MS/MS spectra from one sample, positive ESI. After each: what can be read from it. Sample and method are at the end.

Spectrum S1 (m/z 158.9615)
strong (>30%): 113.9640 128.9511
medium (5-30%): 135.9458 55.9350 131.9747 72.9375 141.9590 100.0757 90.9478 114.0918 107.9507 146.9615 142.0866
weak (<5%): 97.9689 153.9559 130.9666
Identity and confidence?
Likely inorganic or metal-containing ion. (p = 0.80). It comes off at 36 s.

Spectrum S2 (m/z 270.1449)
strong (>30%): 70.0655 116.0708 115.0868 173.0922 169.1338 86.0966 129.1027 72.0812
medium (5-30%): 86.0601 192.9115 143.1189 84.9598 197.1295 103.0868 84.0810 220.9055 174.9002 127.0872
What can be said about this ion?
[M+H]+ of C12H19N3O4; a weak lead is Pro-Gly-Pro, O=C(NCC(=O)N1CCCC1C(=O)O)C1CCCN1 or something close to it. (p = 0.50). It comes off at 37 s.
Candidates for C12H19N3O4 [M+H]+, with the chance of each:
Pro-Gly-Pro, O=C(NCC(=O)N1CCCC1C(=O)O)C1CCCN1 (0.50)
Pro-Pro-Gly, O=C(O)CNC(=O)C1CCCN1C(=O)C1CCCN1 (0.07)
O=C(CNC(=O)C1CCCN1)OC(=O)C1CCCN1 (0.04)
Gly-Pro-Pro, NCC(=O)N1CCCC1C(=O)N1CCCC1C(=O)O (0.04)
none of these (0.35)

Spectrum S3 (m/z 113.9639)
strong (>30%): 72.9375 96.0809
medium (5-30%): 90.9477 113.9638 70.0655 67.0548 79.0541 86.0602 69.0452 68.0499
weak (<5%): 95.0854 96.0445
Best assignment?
Likely iron adduct ion: FeC2H4NO+. A better scan would help confirm this. (p = 0.95). It comes off at 39 s.

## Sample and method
Organism: Homo sapiens
MS platform: Q Exactive
Preparation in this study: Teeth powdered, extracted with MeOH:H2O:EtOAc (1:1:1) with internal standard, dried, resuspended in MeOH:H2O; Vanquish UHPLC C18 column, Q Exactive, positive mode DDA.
Material: tooth crown (enamel and dentin)
Treatment: no bleaching (control)
Method: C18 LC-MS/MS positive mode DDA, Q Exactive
Study: phase 3 300 human teeth samples
Keywords: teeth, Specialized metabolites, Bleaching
